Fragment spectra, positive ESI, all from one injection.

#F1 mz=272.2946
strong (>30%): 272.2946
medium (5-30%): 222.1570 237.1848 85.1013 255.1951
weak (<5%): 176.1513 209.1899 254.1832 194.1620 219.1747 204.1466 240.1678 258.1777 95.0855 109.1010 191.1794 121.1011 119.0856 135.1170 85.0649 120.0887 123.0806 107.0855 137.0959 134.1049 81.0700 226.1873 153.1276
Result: Low-mass fragments fit 85.1013 C6H13+. No formula scored well. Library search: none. Eluted at 9.8 min.

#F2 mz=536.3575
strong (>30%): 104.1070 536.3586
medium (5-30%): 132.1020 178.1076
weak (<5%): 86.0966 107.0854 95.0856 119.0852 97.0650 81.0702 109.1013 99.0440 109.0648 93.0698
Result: Ion formula probably C30H50NO7+. This spectrum alone may not be enough to confirm it. Confidence 0.71. Eluted at 9.8 min.
Peaks:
  m/z 536.3586 C30H50NO7+ (precursor)
  m/z 178.1076 C7H16NO4+
  m/z 132.1020 C6H14NO2+
  m/z 104.1070 C5H14NO+
  m/z 86.0966 C5H12N+

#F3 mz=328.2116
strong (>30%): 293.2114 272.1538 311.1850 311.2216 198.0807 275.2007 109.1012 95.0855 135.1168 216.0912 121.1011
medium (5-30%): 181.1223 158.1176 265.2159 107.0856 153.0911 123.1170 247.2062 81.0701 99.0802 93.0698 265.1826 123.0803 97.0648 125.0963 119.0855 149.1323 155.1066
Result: Neutral losses: NH3 to 311.1850. Low-mass fragments fit 158.1176 C8H16NO2+, 155.1066 C9H15O2+, 153.0911 C9H13O2+, 149.1323 C11H17+, 135.1168 C10H15+, 125.0963 C8H13O+, 123.1170 C9H15+, 119.0855 C9H11+, 109.1012 C8H13+, 107.0856 C8H11+, 99.0802 C6H11O+, 97.0648 C6H9O+, 95.0855 C7H11+, 93.0698 C7H9+, 81.0701 C6H9+. No formula scored well. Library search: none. Eluted at 9.8 min.

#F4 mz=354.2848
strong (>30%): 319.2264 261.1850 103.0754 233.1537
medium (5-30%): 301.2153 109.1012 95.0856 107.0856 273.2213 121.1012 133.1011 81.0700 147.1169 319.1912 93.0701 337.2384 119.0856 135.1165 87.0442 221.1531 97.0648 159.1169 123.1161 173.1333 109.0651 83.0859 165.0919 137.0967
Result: Ion formula probably C17H40NO6+. This spectrum alone may not be enough to confirm it. Some main peaks are unassigned, so the spectrum may be mixed. Eluted at 9.9 min.

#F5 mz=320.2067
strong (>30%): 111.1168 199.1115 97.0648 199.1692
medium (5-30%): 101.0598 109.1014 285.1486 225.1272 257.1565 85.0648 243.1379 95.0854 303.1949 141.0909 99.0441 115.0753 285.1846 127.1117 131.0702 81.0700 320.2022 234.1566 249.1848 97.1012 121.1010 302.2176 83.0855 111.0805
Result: Ion formula probably C15H30NO6+. This spectrum alone may not be enough to confirm it. Confidence 0.68. Eluted at 9.9 min.
Peaks:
  m/z 199.1692 C12H23O2+
  m/z 141.0909 C8H13O2+
  m/z 131.0702 C6H11O3+
  m/z 127.1117 C8H15O+
  m/z 115.0753 C6H11O2+
  m/z 111.1168 C8H15+
  m/z 111.0805 C7H11O+
  m/z 109.1014 C8H13+
  m/z 101.0598 C5H9O2+
  m/z 99.0441 C5H7O2+
  m/z 97.1012 C7H13+
  m/z 97.0648 C6H9O+
  m/z 95.0854 C7H11+
  m/z 85.0648 C5H9O+
  m/z 83.0855 C6H11+
  m/z 81.0700 C6H9+

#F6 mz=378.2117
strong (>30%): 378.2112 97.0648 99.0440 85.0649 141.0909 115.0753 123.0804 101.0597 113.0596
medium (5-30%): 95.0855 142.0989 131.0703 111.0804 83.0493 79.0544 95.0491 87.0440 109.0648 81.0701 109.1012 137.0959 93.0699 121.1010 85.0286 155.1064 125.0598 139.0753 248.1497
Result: The ion is C17H32NO8+. A better scan would help confirm this. Confidence 0.93. Eluted at 9.9 min.
Peaks:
  m/z 378.2112 C17H32NO8+ (precursor)
  m/z 248.1497 C11H22NO5+
  m/z 155.1064 C9H15O2+
  m/z 141.0909 C8H13O2+
  m/z 139.0753 C8H11O2+
  m/z 137.0959 C9H13O+
  m/z 131.0703 C6H11O3+
  m/z 125.0598 C7H9O2+
  m/z 115.0753 C6H11O2+
  m/z 113.0596 C6H9O2+
  m/z 111.0804 C7H11O+
  m/z 109.1012 C8H13+
  m/z 109.0648 C7H9O+
  m/z 101.0597 C5H9O2+
  m/z 99.0440 C5H7O2+
  m/z 97.0648 C6H9O+
  m/z 95.0855 C7H11+
  m/z 95.0491 C6H7O+
  m/z 93.0699 C7H9+
  m/z 87.0440 C4H7O2+
  m/z 85.0649 C5H9O+
  m/z 85.0286 C4H5O2+
  m/z 83.0493 C5H7O+
  m/z 81.0701 C6H9+
  m/z 79.0544 C6H7+
Chance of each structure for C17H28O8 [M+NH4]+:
  C(OCC(COCC1CO1)(COCC1CO1)COCC1CO1)C1CO1, p=20%
  something else, p=80%

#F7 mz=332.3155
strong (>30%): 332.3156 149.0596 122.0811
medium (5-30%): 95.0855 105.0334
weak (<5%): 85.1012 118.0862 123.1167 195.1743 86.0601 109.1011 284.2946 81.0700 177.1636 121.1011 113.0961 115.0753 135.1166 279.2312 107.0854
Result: Ion formula probably C19H42NO3+. A better scan would help confirm this. Eluted at 9.9 min.

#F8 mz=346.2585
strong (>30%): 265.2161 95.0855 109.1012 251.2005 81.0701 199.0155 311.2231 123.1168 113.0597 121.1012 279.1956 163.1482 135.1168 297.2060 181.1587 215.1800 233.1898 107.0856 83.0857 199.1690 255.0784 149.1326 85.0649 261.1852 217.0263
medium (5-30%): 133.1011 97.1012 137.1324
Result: C18H36NO5+; most likely C18H32O5 as [M+NH4]+. No structure assigned. Confidence 0.83. Eluted at 9.9 min.
Peaks:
  m/z 297.2060 C17H29O4+ (loss of CH7NO)
  m/z 279.1956 C17H27O3+ (loss of CH9NO2)
  m/z 265.2161 C17H29O2+ (loss of CH7NO3)
  m/z 261.1852 C17H25O2+ (loss of CH11NO3)
  m/z 251.2005 C16H27O2+ (loss of C2H9NO3)
  m/z 233.1898 C16H25O+
  m/z 215.1800 C16H23+
  m/z 199.1690 C12H23O2+
  m/z 181.1587 C12H21O+
  m/z 163.1482 C12H19+
  m/z 149.1326 C11H17+
  m/z 137.1324 C10H17+
  m/z 135.1168 C10H15+
  m/z 133.1011 C10H13+
  m/z 123.1168 C9H15+
  m/z 113.0597 C6H9O2+
  m/z 109.1012 C8H13+
  m/z 107.0856 C8H11+
  m/z 97.1012 C7H13+
  m/z 95.0855 C7H11+
  m/z 85.0649 C5H9O+
  m/z 83.0857 C6H11+
  m/z 81.0701 C6H9+

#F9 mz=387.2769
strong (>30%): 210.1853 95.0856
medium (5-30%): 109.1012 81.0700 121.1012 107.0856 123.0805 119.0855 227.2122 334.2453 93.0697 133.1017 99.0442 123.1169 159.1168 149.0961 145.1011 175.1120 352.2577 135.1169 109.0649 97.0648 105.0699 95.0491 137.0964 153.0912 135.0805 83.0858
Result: Low-mass fragments fit 159.1168 C12H15+, 153.0912 C9H13O2+, 149.0961 C10H13O+, 145.1011 C11H13+, 137.0964 C9H13O+, 135.1169 C10H15+, 135.0805 C9H11O+, 123.1169 C9H15+, 119.0855 C9H11+, 109.1012 C8H13+, 109.0649 C7H9O+, 107.0856 C8H11+, 105.0699 C8H9+, 99.0442 C5H7O2+, 97.0648 C6H9O+, 95.0856 C7H11+, 95.0491 C6H7O+, 93.0697 C7H9+, 83.0858 C6H11+, 81.0700 C6H9+. No formula scored well. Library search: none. Eluted at 10.0 min.

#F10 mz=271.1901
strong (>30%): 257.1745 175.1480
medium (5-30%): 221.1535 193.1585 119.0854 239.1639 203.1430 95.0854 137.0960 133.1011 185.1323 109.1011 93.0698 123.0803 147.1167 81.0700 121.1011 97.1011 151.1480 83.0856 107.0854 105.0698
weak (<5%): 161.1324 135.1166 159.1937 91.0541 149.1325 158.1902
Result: A weak lead: FA 14:2;O2 methyl ester, C15H26O4, [M+H]+. Confidence 0.55. Eluted at 10.0 min.
Peaks:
  m/z 257.1745 C14H25O4+ (loss of CH2)
  m/z 239.1639 C14H23O3+ (loss of CH4O)
  m/z 221.1535 C14H21O2+ (loss of CH6O2)
  m/z 203.1430 C14H19O+ (loss of CH8O3)
  m/z 193.1585 C13H21O+ (loss of C2H6O3)
  m/z 185.1323 C14H17+ (loss of CH10O4)
  m/z 175.1480 C13H19+ (loss of C2H8O4)
  m/z 161.1324 C12H17+
  m/z 151.1480 C11H19+
  m/z 147.1167 C11H15+
  m/z 137.0960 C9H13O+
  m/z 135.1166 C10H15+
  m/z 133.1011 C10H13+
  m/z 119.0854 C9H11+
  m/z 109.1011 C8H13+
  m/z 107.0854 C8H11+
  m/z 105.0698 C8H9+
  m/z 97.1011 C7H13+
  m/z 95.0854 C7H11+
  m/z 93.0698 C7H9+
  m/z 91.0541 C7H7+
  m/z 83.0856 C6H11+
  m/z 81.0700 C6H9+

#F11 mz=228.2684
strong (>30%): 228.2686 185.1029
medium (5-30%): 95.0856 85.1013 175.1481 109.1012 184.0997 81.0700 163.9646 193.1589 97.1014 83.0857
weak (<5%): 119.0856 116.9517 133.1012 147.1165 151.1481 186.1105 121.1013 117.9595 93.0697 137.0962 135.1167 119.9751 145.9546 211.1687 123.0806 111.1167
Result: Ion formula probably C15H34N+. Eluted at 10.0 min.

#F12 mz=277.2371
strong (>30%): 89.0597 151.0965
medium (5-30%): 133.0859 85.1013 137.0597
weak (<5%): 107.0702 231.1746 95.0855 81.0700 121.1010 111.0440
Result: Likely 2-[2-(2-nonoxyethoxy)ethoxy]ethanol, CCCCCCCCCOCCOCCOCCO (C15H32O4, [M+H]+). Class: Organooxygen compounds. Confidence 0.72. Eluted at 10.0 min.
Peaks:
  m/z 151.0965 C6H15O4+ (*OCCOCCOCCO)
  m/z 107.0702 C4H11O3+ (*OCCOCCO)
  m/z 85.1013 C6H13+ (*CCCCCC)
Chance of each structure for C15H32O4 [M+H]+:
  2-[2-(2-nonoxyethoxy)ethoxy]ethanol, CCCCCCCCCOCCOCCOCCO, p=72%
  2-[2-[2-(2-methyloctoxy)ethoxy]ethoxy]ethanol, CCCCCCC(C)COCCOCCOCCO, p=3%
  something else, p=25%

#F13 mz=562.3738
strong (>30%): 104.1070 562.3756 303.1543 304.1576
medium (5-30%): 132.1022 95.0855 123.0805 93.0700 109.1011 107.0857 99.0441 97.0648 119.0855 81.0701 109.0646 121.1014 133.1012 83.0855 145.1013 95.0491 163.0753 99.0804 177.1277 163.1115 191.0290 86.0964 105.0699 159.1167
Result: Ion formula probably C32H52NO7+. This spectrum alone may not be enough to confirm it. Confidence 0.70. Eluted at 10.1 min.
Peaks:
  m/z 562.3756 C32H52NO7+ (precursor)
  m/z 177.1277 C12H17O+
  m/z 163.1115 C11H15O+
  m/z 163.0753 C10H11O2+
  m/z 159.1167 C12H15+
  m/z 145.1013 C11H13+
  m/z 133.1012 C10H13+
  m/z 132.1022 C6H14NO2+
  m/z 119.0855 C9H11+
  m/z 109.1011 C8H13+
  m/z 109.0646 C7H9O+
  m/z 107.0857 C8H11+
  m/z 105.0699 C8H9+
  m/z 104.1070 C5H14NO+
  m/z 99.0804 C6H11O+
  m/z 99.0441 C5H7O2+
  m/z 97.0648 C6H9O+
  m/z 95.0855 C7H11+
  m/z 95.0491 C6H7O+
  m/z 93.0700 C7H9+
  m/z 86.0964 C5H12N+
  m/z 83.0855 C6H11+
  m/z 81.0701 C6H9+
Chance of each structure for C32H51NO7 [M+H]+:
  LDGCC 22:6, CCC=CCC=CCC=CCC=CCC=CCC=CCCC(=O)OCC(O)COC(OCC[N+](C)(C)C)C(=O)[O-], p=42%
  something else, p=58%

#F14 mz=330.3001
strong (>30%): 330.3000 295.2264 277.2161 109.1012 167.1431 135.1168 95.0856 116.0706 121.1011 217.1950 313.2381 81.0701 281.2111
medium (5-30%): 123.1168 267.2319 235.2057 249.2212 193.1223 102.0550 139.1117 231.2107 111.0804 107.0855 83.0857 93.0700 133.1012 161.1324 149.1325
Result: Ion formula probably C19H40NO3+. This spectrum alone may not be enough to confirm it. Confidence 0.75. Eluted at 10.1 min.
Peaks:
  m/z 330.3000 C19H40NO3+ (precursor)
  m/z 267.2319 C17H31O2+ (loss of C2H9NO)
  m/z 249.2212 C17H29O+ (loss of C2H11NO2)
  m/z 235.2057 C16H27O+ (loss of C3H13NO2)
  m/z 231.2107 C17H27+ (loss of C2H13NO3)
  m/z 217.1950 C16H25+
  m/z 167.1431 C11H19O+
  m/z 161.1324 C12H17+
  m/z 149.1325 C11H17+
  m/z 139.1117 C9H15O+
  m/z 135.1168 C10H15+
  m/z 133.1012 C10H13+
  m/z 123.1168 C9H15+
  m/z 111.0804 C7H11O+
  m/z 109.1012 C8H13+
  m/z 107.0855 C8H11+
  m/z 95.0856 C7H11+
  m/z 93.0700 C7H9+
  m/z 83.0857 C6H11+
  m/z 81.0701 C6H9+

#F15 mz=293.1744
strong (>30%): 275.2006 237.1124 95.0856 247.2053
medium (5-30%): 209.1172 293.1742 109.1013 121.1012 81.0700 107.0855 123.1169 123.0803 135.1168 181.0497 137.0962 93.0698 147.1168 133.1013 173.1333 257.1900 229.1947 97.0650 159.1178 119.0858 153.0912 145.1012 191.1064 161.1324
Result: The ion is C17H25O4+. Confidence 0.99. Eluted at 10.1 min.
Peaks:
  m/z 293.1742 C17H25O4+ (precursor)
  m/z 237.1124 C13H17O4+ (loss of C4H8)
  m/z 209.1172 C12H17O3+ (loss of C5H8O)
  m/z 191.1064 C12H15O2+
  m/z 181.0497 C9H9O4+
  m/z 173.1333 C13H17+
  m/z 161.1324 C12H17+
  m/z 153.0912 C9H13O2+
  m/z 147.1168 C11H15+
  m/z 145.1012 C11H13+
  m/z 137.0962 C9H13O+
  m/z 135.1168 C10H15+
  m/z 133.1013 C10H13+
  m/z 123.1169 C9H15+
  m/z 119.0858 C9H11+
  m/z 109.1013 C8H13+
  m/z 107.0855 C8H11+
  m/z 97.0650 C6H9O+
  m/z 95.0856 C7H11+
  m/z 93.0698 C7H9+
  m/z 81.0700 C6H9+

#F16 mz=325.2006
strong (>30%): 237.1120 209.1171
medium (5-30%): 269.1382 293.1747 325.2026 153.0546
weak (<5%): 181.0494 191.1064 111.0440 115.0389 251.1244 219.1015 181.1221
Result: C18H29O5+; most likely C18H28O5 as [M+H]+. No structure assigned. Confidence 0.84. Eluted at 10.1 min.
Peaks:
  m/z 325.2026 C18H29O5+ (precursor)
  m/z 293.1747 C17H25O4+ (loss of CH4O)
  m/z 269.1382 C14H21O5+ (loss of C4H8)
  m/z 237.1120 C13H17O4+ (loss of C5H12O)
  m/z 209.1171 C12H17O3+
  m/z 191.1064 C12H15O2+
  m/z 181.0494 C9H9O4+
  m/z 153.0546 C8H9O3+

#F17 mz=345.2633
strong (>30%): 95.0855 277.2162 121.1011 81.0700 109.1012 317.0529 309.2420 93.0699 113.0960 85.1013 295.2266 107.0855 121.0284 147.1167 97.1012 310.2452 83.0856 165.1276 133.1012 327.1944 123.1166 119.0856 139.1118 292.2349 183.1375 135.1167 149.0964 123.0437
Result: A weak lead: FA 18:1;O3 methyl ester, C19H36O5, [M+H]+. Confidence 0.51. Eluted at 10.1 min.
Peaks:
  m/z 309.2420 C19H33O3+ (loss of 2 H2O)
  m/z 295.2266 C18H31O3+ (loss of CH6O2)
  m/z 277.2162 C18H29O2+ (loss of CH8O3)
  m/z 183.1375 C11H19O2+
  m/z 165.1276 C11H17O+
  m/z 149.0964 C10H13O+
  m/z 147.1167 C11H15+
  m/z 139.1118 C9H15O+
  m/z 135.1167 C10H15+
  m/z 133.1012 C10H13+
  m/z 123.1166 C9H15+
  m/z 123.0437 C7H7O2+
  m/z 121.0284 C7H5O2+
  m/z 119.0856 C9H11+
  m/z 113.0960 C7H13O+
  m/z 109.1012 C8H13+
  m/z 107.0855 C8H11+
  m/z 97.1012 C7H13+
  m/z 95.0855 C7H11+
  m/z 93.0699 C7H9+
  m/z 85.1013 C6H13+
  m/z 83.0856 C6H11+
  m/z 81.0700 C6H9+

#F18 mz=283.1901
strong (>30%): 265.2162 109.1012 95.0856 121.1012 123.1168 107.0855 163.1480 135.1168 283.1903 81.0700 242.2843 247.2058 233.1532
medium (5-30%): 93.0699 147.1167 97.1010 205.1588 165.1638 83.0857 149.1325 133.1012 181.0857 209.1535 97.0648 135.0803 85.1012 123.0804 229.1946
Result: C16H27O4+; most likely C16H26O4 as [M+H]+. No structure assigned. Confidence 0.80. Eluted at 10.1 min.
Peaks:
  m/z 283.1903 C16H27O4+ (precursor)
  m/z 233.1532 C15H21O2+ (loss of CH6O2)
  m/z 209.1535 C13H21O2+ (loss of C3H6O2)
  m/z 205.1588 C14H21O+ (loss of C2H6O3)
  m/z 181.0857 C10H13O3+
  m/z 165.1638 C12H21+
  m/z 163.1480 C12H19+
  m/z 149.1325 C11H17+
  m/z 147.1167 C11H15+
  m/z 135.1168 C10H15+
  m/z 135.0803 C9H11O+
  m/z 133.1012 C10H13+
  m/z 123.1168 C9H15+
  m/z 109.1012 C8H13+
  m/z 107.0855 C8H11+
  m/z 97.1010 C7H13+
  m/z 97.0648 C6H9O+
  m/z 95.0856 C7H11+
  m/z 93.0699 C7H9+
  m/z 85.1012 C6H13+
  m/z 83.0857 C6H11+
  m/z 81.0700 C6H9+

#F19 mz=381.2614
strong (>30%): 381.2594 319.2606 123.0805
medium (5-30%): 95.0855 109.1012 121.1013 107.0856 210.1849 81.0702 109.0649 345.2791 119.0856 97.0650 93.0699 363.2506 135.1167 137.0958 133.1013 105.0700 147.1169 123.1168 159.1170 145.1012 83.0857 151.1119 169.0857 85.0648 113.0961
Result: Neutral losses: H2O to 363.2506. Low-mass fragments fit 159.1170 C12H15+, 151.1119 C10H15O+, 147.1169 C11H15+, 145.1012 C11H13+, 137.0958 C9H13O+, 135.1167 C10H15+, 133.1013 C10H13+, 123.1168 C9H15+, 119.0856 C9H11+, 113.0961 C7H13O+, 109.1012 C8H13+, 109.0649 C7H9O+, 107.0856 C8H11+, 105.0700 C8H9+, 97.0650 C6H9O+, 95.0855 C7H11+, 93.0699 C7H9+, 85.0648 C5H9O+, 83.0857 C6H11+, 81.0702 C6H9+. No formula scored well. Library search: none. Eluted at 10.2 min.

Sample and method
Source given for the study: environmental samples
Acquired on: Q Exactive
Setting: pier surface seawater
Material: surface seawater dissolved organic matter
Extract: solid phase extraction (PPL)
Data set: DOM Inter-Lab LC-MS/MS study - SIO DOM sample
